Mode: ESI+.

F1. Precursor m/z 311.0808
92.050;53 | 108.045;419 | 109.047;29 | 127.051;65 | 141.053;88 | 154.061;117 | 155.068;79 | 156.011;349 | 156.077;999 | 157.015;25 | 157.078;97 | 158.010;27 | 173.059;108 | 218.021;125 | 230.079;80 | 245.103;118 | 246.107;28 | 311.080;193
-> [M+H]+ of C12H14N4O4S, probably Sulfadimethoxine, COc1cc(NS(=O)(=O)c2ccc(N)cc2)nc(OC)n1. Class: Benzene and substituted derivatives. tR 4.9 min.
Structure candidates for C12H14N4O4S [M+H]+, most likely first: Sulfadimethoxine, COc1cc(NS(=O)(=O)c2ccc(N)cc2)nc(OC)n1: 78%; sulphamoprine, COc1cc(OC)nc(NS(=O)(=O)c2ccc(N)cc2)n1: 9%; Sulfadoxine, COc1ncnc(NS(=O)(=O)c2ccc(N)cc2)c1OC: 5%; something else: 8%
Annotated peaks: 311.080 C12H15N4O4S+ precursor; 245.103 C12H13N4O2+; 156.077 C6H10N3O2+; 156.011 C6H6NO2S+; 154.061 C6H8N3O2+; 141.053 C7H9O3+; 127.051 C5H7N2O2+; 108.045 C6H6NO+; 92.050 C6H6N+

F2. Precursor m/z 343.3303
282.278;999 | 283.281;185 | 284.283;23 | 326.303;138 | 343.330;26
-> Likely formula C20H42N2O2 ([M+H]+, ion C20H43N2O2+). tR 7.6 min.
Structure candidates for C20H42N2O2 [M+H]+, most likely first: N-[2-(2-hydroxyethylamino)ethyl]hexadecanamide, CCCCCCCCCCCCCCCC(=O)NCCNCCO: 30%; CCCCCCCCCCCCCCCC(=O)N(CCN)CCO (in silico): 9%; something else: 61%
Annotated peaks: 343.330 C20H43N2O2+ precursor; 326.303 C20H40NO2+; 282.278 C18H36NO+

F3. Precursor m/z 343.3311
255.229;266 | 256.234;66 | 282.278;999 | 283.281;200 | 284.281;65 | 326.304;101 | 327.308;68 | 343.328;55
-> Likely formula C20H42N2O2 ([M+H]+, ion C20H43N2O2+). tR 7.6 min.
Structure candidates for C20H42N2O2 [M+H]+, most likely first: N-[2-(2-hydroxyethylamino)ethyl]hexadecanamide, CCCCCCCCCCCCCCCC(=O)NCCNCCO: 30%; CCCCCCCCCCCCCCCC(=O)N(CCN)CCO (in silico): 9%; something else: 61%
Annotated peaks: 343.328 C20H43N2O2+ precursor; 326.304 C20H40NO2+; 282.278 C18H36NO+; 255.229 C16H31O2+

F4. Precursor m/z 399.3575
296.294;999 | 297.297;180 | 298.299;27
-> [M+H]+ of C23H46N2O3; probably pendecamaine, CCCCCCCCCCCCCCCC(=O)NCCC[N+](C)(C)CC(=O)[O-] or a near isomer. Class: Carboxylic acids and derivatives. tR 7.8 min.
Structure candidates for C23H46N2O3 [M+H]+, most likely first: pendecamaine, CCCCCCCCCCCCCCCC(=O)NCCC[N+](C)(C)CC(=O)[O-]: 80%; something else: 20%
Annotated peaks: 296.294 C19H38NO+

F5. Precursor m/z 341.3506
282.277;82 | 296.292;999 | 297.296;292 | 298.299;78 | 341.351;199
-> [M+H]+ of C21H44N2O; probably N-[3-(dimethylamino)propyl]hexadecanamide, CCCCCCCCCCCCCCCC(=O)NCCCN(C)C or a near isomer. Class: Fatty Acyls. tR 7.9 min.
Structure candidates for C21H44N2O [M+H]+, most likely first: N-[3-(dimethylamino)propyl]hexadecanamide, CCCCCCCCCCCCCCCC(=O)NCCCN(C)C: 74%; something else: 26%
Annotated peaks: 341.351 C21H45N2O+ precursor; 296.292 C19H38NO+; 282.277 C18H36NO+

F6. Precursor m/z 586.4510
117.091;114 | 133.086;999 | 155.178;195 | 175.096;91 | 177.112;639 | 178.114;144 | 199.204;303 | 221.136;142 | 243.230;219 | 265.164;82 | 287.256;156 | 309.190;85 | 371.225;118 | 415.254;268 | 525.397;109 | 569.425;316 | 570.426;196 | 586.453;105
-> Losses from the precursor: NH3 to 569.425. By mass alone: 155.178 C11H23+. No confident formula. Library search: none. tR 8.2 min.

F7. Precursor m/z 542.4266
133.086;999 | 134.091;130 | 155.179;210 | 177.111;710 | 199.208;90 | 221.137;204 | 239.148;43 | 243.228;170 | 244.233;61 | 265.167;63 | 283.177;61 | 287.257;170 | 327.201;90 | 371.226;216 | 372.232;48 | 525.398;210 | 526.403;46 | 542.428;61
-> Best ion formula, uncertain: C27H60NO9+. Class: Organooxygen compounds. tR 8.3 min.
Structure candidates for C27H56O9 [M+NH4]+, most likely first: CCCCCCCCCCCOCCOCCOCCOCCOCCOCCOCCOCCO: 24%; something else: 76%
Annotated peaks: 542.428 C27H60NO9+ precursor; 525.398 C27H57O9+; 371.226 C16H35O9+; 327.201 C14H31O8+; 287.257 C17H35O3+; 283.177 C12H27O7+; 239.148 C10H23O6+; 221.137 C10H21O5+; 199.208 C13H27O+; 155.179 C11H23+

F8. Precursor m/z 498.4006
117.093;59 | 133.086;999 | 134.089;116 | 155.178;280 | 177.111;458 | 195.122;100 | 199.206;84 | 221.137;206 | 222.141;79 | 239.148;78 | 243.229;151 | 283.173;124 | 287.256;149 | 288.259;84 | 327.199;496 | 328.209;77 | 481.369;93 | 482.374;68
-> Best ion formula, uncertain: C25H56NO8+. tR 8.3 min.
Annotated peaks: 482.374 C24H52NO8+; 481.369 C25H53O8+; 327.199 C14H31O8+; 283.173 C12H27O7+; 239.148 C10H23O6+; 221.137 C10H21O5+; 199.206 C13H27O+; 195.122 C8H19O5+; 155.178 C11H23+

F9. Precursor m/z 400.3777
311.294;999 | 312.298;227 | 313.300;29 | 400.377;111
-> [M]+ of C24H50NO3; a weak lead is 2-hydroxyethyl-dimethyl-(2-octadecanoyloxyethyl)azanium, CCCCCCCCCCCCCCCCCC(=O)OCC[N+](C)(C)CCO or something close to it. tR 9.1 min.
Structure candidates for C24H50NO3 [M]+, most likely first: 2-hydroxyethyl-dimethyl-(2-octadecanoyloxyethyl)azanium, CCCCCCCCCCCCCCCCCC(=O)OCC[N+](C)(C)CCO: 59%; something else: 41%
Annotated peaks: 400.377 C24H50NO3+ precursor; 311.294 C20H39O2+

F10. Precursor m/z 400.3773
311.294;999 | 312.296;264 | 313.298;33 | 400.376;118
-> [M]+ of C24H50NO3; a weak lead is 2-hydroxyethyl-dimethyl-(2-octadecanoyloxyethyl)azanium, CCCCCCCCCCCCCCCCCC(=O)OCC[N+](C)(C)CCO or something close to it. tR 9.2 min.
Structure candidates for C24H50NO3 [M]+, most likely first: 2-hydroxyethyl-dimethyl-(2-octadecanoyloxyethyl)azanium, CCCCCCCCCCCCCCCCCC(=O)OCC[N+](C)(C)CCO: 59%; something else: 41%
Annotated peaks: 400.376 C24H50NO3+ precursor; 311.294 C20H39O2+

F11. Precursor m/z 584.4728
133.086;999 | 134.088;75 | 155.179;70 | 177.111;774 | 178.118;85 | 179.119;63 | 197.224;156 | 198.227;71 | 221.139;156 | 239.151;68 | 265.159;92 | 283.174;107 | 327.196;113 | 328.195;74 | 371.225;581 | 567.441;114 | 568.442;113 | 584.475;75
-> Best ion formula, uncertain: C30H66NO9+. tR 9.6 min.
Structure candidates for C30H62O9 [M+NH4]+, most likely first: CCCCCCCCCCCCCCOCCOCCOCCOCCOCCOCCOCCOCCO: 47%; something else: 53%
Annotated peaks: 584.475 C30H66NO9+ precursor; 568.442 C29H62NO9+; 567.441 C30H63O9+; 371.225 C16H35O9+; 328.195 C13H30NO8+; 283.174 C12H27O7+; 239.151 C10H23O6+; 221.139 C10H21O5+; 197.224 C14H29+; 155.179 C11H23+

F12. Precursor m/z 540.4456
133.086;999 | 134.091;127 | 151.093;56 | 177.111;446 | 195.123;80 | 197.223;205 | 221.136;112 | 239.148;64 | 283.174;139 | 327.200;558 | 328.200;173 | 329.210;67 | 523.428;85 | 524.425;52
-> Likely formula C28H58O8 ([M+NH4]+, ion C28H62NO8+). tR 9.6 min.
Structure candidates for C28H58O8 [M+NH4]+, most likely first: CCCCCCCCCCCCCCOCCOCCOCCOCCOCCOCCOCCO: 51%; CCCCCCCCCCCCC(C)OCCOCCOCCOCCOCCOCCOCCO (in silico): 3%; something else: 46%
Annotated peaks: 328.200 C13H30NO8+; 327.200 C14H31O8+; 283.174 C12H27O7+; 239.148 C10H23O6+; 195.123 C8H19O5+

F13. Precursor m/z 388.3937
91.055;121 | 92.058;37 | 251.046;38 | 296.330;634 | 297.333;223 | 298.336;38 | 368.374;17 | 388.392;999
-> [M]+ of C27H50N; probably N-Benzyldimethylstearyl ammonium, CCCCCCCCCCCCCCCCCC[N+](C)(C)Cc1ccccc1 or a near isomer. This scan alone may not settle the call. tR 9.9 min.
Structure candidates for C27H50N [M]+, most likely first: N-Benzyldimethylstearyl ammonium, CCCCCCCCCCCCCCCCCC[N+](C)(C)Cc1ccccc1: 87%; something else: 13%
Annotated peaks: 388.392 C27H50N+ precursor; 296.330 C20H42N+; 91.055 C7H7+

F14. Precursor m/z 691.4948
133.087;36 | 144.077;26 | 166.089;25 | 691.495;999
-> Likely formula C35H72O11 ([M+Na]+, ion C35H72NaO11+). This scan alone may not settle the call. tR 9.9 min.
Structure candidates for C35H72O11 [M+Na]+, most likely first: CCCCCCCCCCCCCCCOCCOCCOCCOCCOCCOCCOCCOCCOCCOCCO: 32%; CCCCCCCCCCCCCOCCOCCOCCOCCOCCOCCOCCOCCOCCOCCOCC: 6%; CCCCCCCCCCCCOCC(C)OCC(C)OCC(C)OCCOCCOCCOCCOCCOCCOCCO: 3%; something else: 59%

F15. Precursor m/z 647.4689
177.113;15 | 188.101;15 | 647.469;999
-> Best ion formula, uncertain: C33H68NaO10+. This scan alone may not settle the call. tR 10.0 min.

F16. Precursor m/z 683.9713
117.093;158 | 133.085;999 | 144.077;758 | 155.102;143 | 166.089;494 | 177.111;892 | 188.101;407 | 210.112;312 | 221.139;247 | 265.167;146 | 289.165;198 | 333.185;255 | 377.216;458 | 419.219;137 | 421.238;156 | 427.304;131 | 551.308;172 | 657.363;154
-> No confident formula. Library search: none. tR 10.8 min.

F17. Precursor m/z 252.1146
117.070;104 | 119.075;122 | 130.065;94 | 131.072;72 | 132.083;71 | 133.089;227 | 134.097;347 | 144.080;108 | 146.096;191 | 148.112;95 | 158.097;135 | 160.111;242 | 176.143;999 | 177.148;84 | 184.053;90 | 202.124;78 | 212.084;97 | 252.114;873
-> Ranked ion formulas (unconfirmed): C14H19ClNO+ (score 0.36, explains 84%). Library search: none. tR 14.2 min.

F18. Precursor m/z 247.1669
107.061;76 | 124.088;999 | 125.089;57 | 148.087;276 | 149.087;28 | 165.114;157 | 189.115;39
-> Best ion formula, uncertain: C12H19N6+. tR 14.2 min.
Annotated peaks: 165.114 C8H13N4+; 148.087 C8H10N3+; 124.088 C6H10N3+; 107.061 C6H7N2+

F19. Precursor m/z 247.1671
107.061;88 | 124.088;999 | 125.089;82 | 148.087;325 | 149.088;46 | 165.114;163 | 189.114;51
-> Best ion formula, uncertain: C12H19N6+. tR 14.3 min.
Annotated peaks: 189.114 C10H13N4+; 165.114 C8H13N4+; 148.087 C8H10N3+; 124.088 C6H10N3+; 107.061 C6H7N2+

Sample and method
Organism listed for the study: Homo sapiens
Mass spectrometer: maXis
Health: asthma
Material: child mattress dust
Dataset: Mattress Dust
